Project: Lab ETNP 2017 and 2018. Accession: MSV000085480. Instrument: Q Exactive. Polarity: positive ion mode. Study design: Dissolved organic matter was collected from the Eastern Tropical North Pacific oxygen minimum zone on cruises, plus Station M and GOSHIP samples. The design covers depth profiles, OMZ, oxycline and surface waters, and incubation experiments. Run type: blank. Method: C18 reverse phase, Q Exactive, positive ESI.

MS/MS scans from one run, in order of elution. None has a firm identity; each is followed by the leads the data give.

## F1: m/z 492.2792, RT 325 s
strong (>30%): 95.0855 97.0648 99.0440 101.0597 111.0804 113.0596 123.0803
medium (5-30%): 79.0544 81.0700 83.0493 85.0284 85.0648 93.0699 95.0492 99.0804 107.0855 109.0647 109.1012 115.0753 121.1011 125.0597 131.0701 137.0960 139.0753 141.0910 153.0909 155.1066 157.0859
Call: By mass alone: 157.0859 C8H13O3+, 155.1066 C9H15O2+, 115.0753 C6H11O2+, 113.0596 C6H9O2+, 111.0804 C7H11O+, 109.1012 C8H13+, 109.0647 C7H9O+, 107.0855 C8H11+, 101.0597 C5H9O2+, 99.0804 C6H11O+, 99.0440 C5H7O2+, 97.0648 C6H9O+, 95.0855 C7H11+, 95.0492 C6H7O+, 93.0699 C7H9+, 85.0648 C5H9O+, 85.0284 C4H5O2+, 83.0493 C5H7O+, 81.0700 C6H9+, 79.0544 C6H7+. Tentative formulas, best first: C23H42NO10+ 0.31; C27H42NO5S+ 0.16. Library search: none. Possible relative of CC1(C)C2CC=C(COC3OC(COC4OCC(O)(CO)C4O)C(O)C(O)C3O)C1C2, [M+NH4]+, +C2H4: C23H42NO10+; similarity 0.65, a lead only.

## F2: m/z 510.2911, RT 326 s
strong (>30%): 97.0648 [C6H9O+] 99.0440 [C5H7O2+] 113.0596 [C6H9O2+] 123.0803
medium (5-30%): 79.0544 [C6H7+] 81.0700 [C6H9+] 83.0492 [C5H7O+] 85.0285 [C4H5O2+] 85.0648 [C5H9O+] 87.0441 [C4H7O2+] 93.0699 [C7H9+] 95.0492 [C6H7O+] 95.0855 [C7H11+] 99.0803 [C6H11O+] 101.0597 [C5H9O2+] 107.0853 [C8H11+] 109.0647 [C7H9O+] 109.1012 [C8H13+] 111.0804 [C7H11O+] 115.0753 [C6H11O2+] 121.1010 125.0596 131.0702 137.0960 139.0753 141.0908 155.1066 [C9H15O2+] 157.0859 [C8H13O3+]
Call: Tentative composition C23H44NO11+. Another ion of the same compound would help confirm this. (p = 0.59)

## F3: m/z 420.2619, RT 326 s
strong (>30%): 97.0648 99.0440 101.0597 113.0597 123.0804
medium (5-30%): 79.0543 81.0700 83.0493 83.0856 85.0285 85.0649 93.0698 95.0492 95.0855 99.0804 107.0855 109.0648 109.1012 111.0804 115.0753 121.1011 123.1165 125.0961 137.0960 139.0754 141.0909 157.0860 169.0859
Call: By mass alone: 157.0860 C8H13O3+, 115.0753 C6H11O2+, 113.0597 C6H9O2+, 111.0804 C7H11O+, 109.1012 C8H13+, 109.0648 C7H9O+, 107.0855 C8H11+, 101.0597 C5H9O2+, 99.0804 C6H11O+, 99.0440 C5H7O2+, 97.0648 C6H9O+, 95.0855 C7H11+, 95.0492 C6H7O+, 93.0698 C7H9+, 85.0649 C5H9O+, 85.0285 C4H5O2+, 83.0856 C6H11+, 83.0493 C5H7O+, 81.0700 C6H9+, 79.0543 C6H7+. Formula: undetermined. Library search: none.

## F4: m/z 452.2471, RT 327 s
strong (>30%): 97.0648 [C6H9O+] 99.0440 [C5H7O2+] 101.0597 [C5H9O2+] 111.0804 [C7H11O+] 113.0596 [C6H9O2+] 123.0804
medium (5-30%): 75.0443 [C3H7O2+] 79.0544 [C6H7+] 81.0700 [C6H9+] 83.0492 [C5H7O+] 85.0285 [C4H5O2+] 85.0648 [C5H9O+] 87.0440 [C4H7O2+] 93.0699 [C7H9+] 95.0492 [C6H7O+] 95.0855 [C7H11+] 99.0804 [C6H11O+] 109.0648 [C7H9O+] 109.1011 [C8H13+] 115.0753 [C6H11O2+] 121.1012 125.0597 131.0702 137.0960 139.0752 141.0909 157.0860 [C8H13O3+] 452.2515 [precursor]
Call: Likely formula C20H34O10 ([M+NH4]+, ion C20H38NO10+). (p = 0.76)

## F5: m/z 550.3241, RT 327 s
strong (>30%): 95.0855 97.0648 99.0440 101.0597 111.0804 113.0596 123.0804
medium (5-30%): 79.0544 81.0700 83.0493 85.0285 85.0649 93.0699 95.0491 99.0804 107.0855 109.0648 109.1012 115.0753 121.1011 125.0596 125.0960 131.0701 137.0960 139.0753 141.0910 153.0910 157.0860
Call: By mass alone: 157.0860 C8H13O3+, 115.0753 C6H11O2+, 113.0596 C6H9O2+, 111.0804 C7H11O+, 109.1012 C8H13+, 109.0648 C7H9O+, 107.0855 C8H11+, 101.0597 C5H9O2+, 99.0804 C6H11O+, 99.0440 C5H7O2+, 97.0648 C6H9O+, 95.0855 C7H11+, 95.0491 C6H7O+, 93.0699 C7H9+, 85.0649 C5H9O+, 85.0285 C4H5O2+, 83.0493 C5H7O+, 81.0700 C6H9+, 79.0544 C6H7+. Tentative formulas, best first: C26H48NO11+ 0.20. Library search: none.

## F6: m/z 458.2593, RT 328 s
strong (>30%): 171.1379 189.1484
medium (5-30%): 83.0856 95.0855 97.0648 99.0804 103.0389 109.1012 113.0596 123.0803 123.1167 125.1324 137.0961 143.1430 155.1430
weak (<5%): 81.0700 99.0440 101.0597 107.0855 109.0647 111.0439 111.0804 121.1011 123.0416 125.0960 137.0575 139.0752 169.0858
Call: Tentative formulas, best first: C19H40NO11+ 0.86. Top candidate: [M+NH4]+ of C19H36O11. Assuming C19H40NO11+: fragment formulas: 189.1484 C10H21O3+, 171.1379 C10H19O2+, 155.1430 C10H19O+, 143.1430 C9H19O+, 125.1324 C9H17+, 113.0596 C6H9O2+, 109.1012 C8H13+, 109.0647 C7H9O+, 103.0389 C4H7O3+, 99.0804 C6H11O+, 99.0440 C5H7O2+, 97.0648 C6H9O+, 95.0855 C7H11+, 83.0856 C6H11+. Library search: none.

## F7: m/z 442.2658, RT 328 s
strong (>30%): 185.1534 [C11H21O2+] 203.1640 [C11H23O3+]
medium (5-30%): 83.0856 [C6H11+] 103.0389 [C4H7O3+] 155.1429 [C10H19O+]
weak (<5%): 123.1167 125.1324 [C9H17+] 143.1429 [C9H19O+] 215.1640
Call: Likely formula C19H36O10 ([M+NH4]+, ion C19H40NO10+). A better scan would help confirm this. (p = 0.77)

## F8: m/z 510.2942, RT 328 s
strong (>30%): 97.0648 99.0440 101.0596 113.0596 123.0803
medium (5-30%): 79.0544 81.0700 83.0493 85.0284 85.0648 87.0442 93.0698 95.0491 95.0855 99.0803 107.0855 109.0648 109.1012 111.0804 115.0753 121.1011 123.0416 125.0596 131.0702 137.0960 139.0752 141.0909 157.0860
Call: By mass alone: 157.0860 C8H13O3+, 115.0753 C6H11O2+, 113.0596 C6H9O2+, 111.0804 C7H11O+, 109.1012 C8H13+, 109.0648 C7H9O+, 107.0855 C8H11+, 101.0596 C5H9O2+, 99.0803 C6H11O+, 99.0440 C5H7O2+, 97.0648 C6H9O+, 95.0855 C7H11+, 95.0491 C6H7O+, 93.0698 C7H9+, 87.0442 C4H7O2+, 85.0648 C5H9O+, 85.0284 C4H5O2+, 83.0493 C5H7O+, 81.0700 C6H9+, 79.0544 C6H7+. Formula: undetermined. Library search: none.

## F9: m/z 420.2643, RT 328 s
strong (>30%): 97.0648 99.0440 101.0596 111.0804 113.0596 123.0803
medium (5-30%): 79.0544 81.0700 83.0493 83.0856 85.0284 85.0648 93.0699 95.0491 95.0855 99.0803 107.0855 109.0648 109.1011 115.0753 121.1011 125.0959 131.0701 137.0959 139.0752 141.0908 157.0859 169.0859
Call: By mass alone: 157.0859 C8H13O3+, 115.0753 C6H11O2+, 113.0596 C6H9O2+, 111.0804 C7H11O+, 109.1011 C8H13+, 109.0648 C7H9O+, 107.0855 C8H11+, 101.0596 C5H9O2+, 99.0803 C6H11O+, 99.0440 C5H7O2+, 97.0648 C6H9O+, 95.0855 C7H11+, 95.0491 C6H7O+, 93.0699 C7H9+, 85.0648 C5H9O+, 85.0284 C4H5O2+, 83.0856 C6H11+, 83.0493 C5H7O+, 81.0700 C6H9+, 79.0544 C6H7+. Formula: undetermined. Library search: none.

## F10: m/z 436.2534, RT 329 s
strong (>30%): 97.0648 [C6H9O+] 99.0440 [C5H7O2+] 113.0596 [C6H9O2+] 123.0804
medium (5-30%): 79.0544 [C6H7+] 81.0700 [C6H9+] 83.0492 [C5H7O+] 85.0284 [C4H5O2+] 85.0648 [C5H9O+] 93.0699 [C7H9+] 95.0491 [C6H7O+] 95.0855 [C7H11+] 99.0804 [C6H11O+] 101.0597 [C5H9O2+] 107.0854 [C8H11+] 109.0647 [C7H9O+] 109.1012 [C8H13+] 111.0804 [C7H11O+] 115.0753 [C6H11O2+] 121.1011 131.0702 137.0961 139.0754 141.0909 157.0859 [C8H13O3+]
weak (<5%): 83.0856 [C6H11+] 125.0596 155.1066 [C9H15O2+]
Call: Likely formula C20H34O9 ([M+NH4]+, ion C20H38NO9+). (p = 0.87)

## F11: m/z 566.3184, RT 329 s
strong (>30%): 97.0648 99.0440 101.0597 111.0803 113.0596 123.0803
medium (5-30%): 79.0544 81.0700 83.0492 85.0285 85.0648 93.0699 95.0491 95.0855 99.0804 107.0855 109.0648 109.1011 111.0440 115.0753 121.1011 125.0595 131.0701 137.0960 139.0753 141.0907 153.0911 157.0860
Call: Tentative formulas, best first: C26H48NO12+ 0.57. Top candidate: [M+NH4]+ of C26H44O12. Assuming C26H48NO12+: fragments: 157.0860 C8H13O3+, 115.0753 C6H11O2+, 113.0596 C6H9O2+, 111.0803 C7H11O+, 111.0440 C6H7O2+, 109.1011 C8H13+, 109.0648 C7H9O+, 107.0855 C8H11+, 101.0597 C5H9O2+, 99.0804 C6H11O+, 99.0440 C5H7O2+, 97.0648 C6H9O+, 95.0855 C7H11+, 95.0491 C6H7O+, 93.0699 C7H9+, 85.0648 C5H9O+, 85.0285 C4H5O2+, 83.0492 C5H7O+, 81.0700 C6H9+, 79.0544 C6H7+. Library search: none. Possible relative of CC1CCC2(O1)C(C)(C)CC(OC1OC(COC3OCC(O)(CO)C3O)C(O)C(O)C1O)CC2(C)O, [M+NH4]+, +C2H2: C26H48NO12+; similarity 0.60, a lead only.

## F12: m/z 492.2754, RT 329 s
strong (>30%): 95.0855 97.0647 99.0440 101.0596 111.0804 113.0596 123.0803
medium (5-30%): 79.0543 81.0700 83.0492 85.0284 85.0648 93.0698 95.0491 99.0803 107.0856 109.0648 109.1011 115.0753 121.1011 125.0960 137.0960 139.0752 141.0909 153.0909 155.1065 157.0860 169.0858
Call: By mass alone: 157.0860 C8H13O3+, 155.1065 C9H15O2+, 115.0753 C6H11O2+, 113.0596 C6H9O2+, 111.0804 C7H11O+, 109.1011 C8H13+, 109.0648 C7H9O+, 107.0856 C8H11+, 101.0596 C5H9O2+, 99.0803 C6H11O+, 99.0440 C5H7O2+, 97.0647 C6H9O+, 95.0855 C7H11+, 95.0491 C6H7O+, 93.0698 C7H9+, 85.0648 C5H9O+, 85.0284 C4H5O2+, 83.0492 C5H7O+, 81.0700 C6H9+, 79.0543 C6H7+. Tentative formulas, best first: C30H38NO5+ 0.46. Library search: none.

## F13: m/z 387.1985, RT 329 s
strong (>30%): 327.1777 [C15H28NaO6+ (C2H4O2 lost)] 387.1989 [precursor]
medium (5-30%): 185.1534 [C11H21O2+] 357.1882 [C16H30NaO7+ (CH2O lost)]
weak (<5%): 81.0700 83.0856 [C6H11+] 95.0854 97.0648 [C6H9O+] 99.0440 99.0804 109.1011 123.0415 123.0803 123.1167 125.1324 155.1429 [C10H19O+] 183.0627 185.0418 215.0525 [C7H12NaO6+] 255.1202 [C11H20NaO5+]
Call: Tentative composition C17H32NaO8+. (p = 0.70)

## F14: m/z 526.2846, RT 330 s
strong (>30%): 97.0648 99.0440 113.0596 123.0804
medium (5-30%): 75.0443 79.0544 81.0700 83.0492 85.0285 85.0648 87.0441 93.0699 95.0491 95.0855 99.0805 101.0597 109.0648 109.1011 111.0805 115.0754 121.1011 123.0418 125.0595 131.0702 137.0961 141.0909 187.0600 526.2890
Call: By mass alone: 115.0754 C6H11O2+, 113.0596 C6H9O2+, 111.0805 C7H11O+, 109.1011 C8H13+, 109.0648 C7H9O+, 101.0597 C5H9O2+, 99.0805 C6H11O+, 99.0440 C5H7O2+, 97.0648 C6H9O+, 95.0855 C7H11+, 95.0491 C6H7O+, 93.0699 C7H9+, 87.0441 C4H7O2+, 85.0648 C5H9O+, 85.0285 C4H5O2+, 83.0492 C5H7O+, 81.0700 C6H9+, 79.0544 C6H7+, 75.0443 C3H7O2+. Tentative formulas, best first: C27H44NO7S+ 0.36. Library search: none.

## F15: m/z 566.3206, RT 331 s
strong (>30%): 97.0648 [C6H9O+] 99.0440 [C5H7O2+] 101.0597 [C5H9O2+] 111.0804 [C7H11O+] 113.0596 [C6H9O2+] 123.0804
medium (5-30%): 79.0544 [C6H7+] 81.0700 [C6H9+] 83.0493 [C5H7O+] 85.0284 [C4H5O2+] 85.0649 [C5H9O+] 93.0699 [C7H9+] 95.0491 [C6H7O+] 95.0855 [C7H11+] 99.0803 [C6H11O+] 107.0855 [C8H11+] 109.0648 [C7H9O+] 109.1012 [C8H13+] 115.0753 [C6H11O2+] 121.1012 125.0597 125.0962 131.0702 137.0961 139.0753 141.0908 153.0910 157.0859 [C8H13O3+]
Call: Tentative composition C28H50NNaO7P+. The call may need more than this one scan. (p = 0.60)

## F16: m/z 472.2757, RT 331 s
strong (>30%): 185.1534 [C11H21O2+] 203.1641 [C11H23O3+]
medium (5-30%): 83.0856 [C6H11+] 103.0389 [C4H7O3+] 143.1430 [C9H19O+] 155.1429 [C10H19O+]
weak (<5%): 97.0647 123.0803 123.1167 125.1324 [C9H17+] 215.1641
Call: Likely formula C20H38O11 ([M+NH4]+, ion C20H42NO11+). (p = 0.82)

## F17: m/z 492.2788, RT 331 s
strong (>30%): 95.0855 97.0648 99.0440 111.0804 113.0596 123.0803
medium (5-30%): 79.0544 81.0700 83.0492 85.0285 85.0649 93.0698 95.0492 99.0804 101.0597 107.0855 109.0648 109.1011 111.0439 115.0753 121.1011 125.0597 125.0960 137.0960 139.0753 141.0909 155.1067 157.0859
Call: By mass alone: 157.0859 C8H13O3+, 155.1067 C9H15O2+, 115.0753 C6H11O2+, 113.0596 C6H9O2+, 111.0804 C7H11O+, 111.0439 C6H7O2+, 109.1011 C8H13+, 109.0648 C7H9O+, 107.0855 C8H11+, 101.0597 C5H9O2+, 99.0804 C6H11O+, 99.0440 C5H7O2+, 97.0648 C6H9O+, 95.0855 C7H11+, 95.0492 C6H7O+, 93.0698 C7H9+, 85.0649 C5H9O+, 85.0285 C4H5O2+, 83.0492 C5H7O+, 81.0700 C6H9+, 79.0544 C6H7+. Tentative formulas, best first: C27H42NO5S+ 0.44. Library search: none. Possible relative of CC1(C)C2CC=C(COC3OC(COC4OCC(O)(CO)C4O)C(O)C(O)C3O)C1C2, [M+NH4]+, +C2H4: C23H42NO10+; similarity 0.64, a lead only.

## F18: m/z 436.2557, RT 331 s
strong (>30%): 97.0648 [C6H9O+] 99.0440 [C5H7O2+] 113.0596 [C6H9O2+] 123.0803
medium (5-30%): 79.0544 [C6H7+] 81.0700 [C6H9+] 83.0492 [C5H7O+] 83.0856 [C6H11+] 85.0284 [C4H5O2+] 85.0648 [C5H9O+] 93.0699 [C7H9+] 95.0491 [C6H7O+] 95.0855 [C7H11+] 99.0804 [C6H11O+] 101.0597 [C5H9O2+] 107.0855 [C8H11+] 109.0648 [C7H9O+] 109.1010 [C8H13+] 111.0804 [C7H11O+] 115.0753 [C6H11O2+] 121.1011 125.0596 131.0701 137.0960 139.0752 141.0909 157.0859 [C8H13O3+]
weak (<5%): 125.0959
Call: Likely formula C20H34O9 ([M+NH4]+, ion C20H38NO9+). (p = 0.87)

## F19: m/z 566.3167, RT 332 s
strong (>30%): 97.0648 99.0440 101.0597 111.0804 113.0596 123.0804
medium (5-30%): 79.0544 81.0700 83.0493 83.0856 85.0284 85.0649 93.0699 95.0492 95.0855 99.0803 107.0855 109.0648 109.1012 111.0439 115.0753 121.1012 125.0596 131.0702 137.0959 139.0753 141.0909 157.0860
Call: Tentative formulas, best first: C26H48NO12+ 0.86. Top candidate: [M+NH4]+ of C26H44O12. Assuming C26H48NO12+: main product ions: 157.0860 C8H13O3+, 115.0753 C6H11O2+, 113.0596 C6H9O2+, 111.0804 C7H11O+, 111.0439 C6H7O2+, 109.1012 C8H13+, 109.0648 C7H9O+, 107.0855 C8H11+, 101.0597 C5H9O2+, 99.0803 C6H11O+, 99.0440 C5H7O2+, 97.0648 C6H9O+, 95.0855 C7H11+, 95.0492 C6H7O+, 93.0699 C7H9+, 85.0649 C5H9O+, 85.0284 C4H5O2+, 83.0856 C6H11+, 83.0493 C5H7O+, 81.0700 C6H9+, 79.0544 C6H7+. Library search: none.
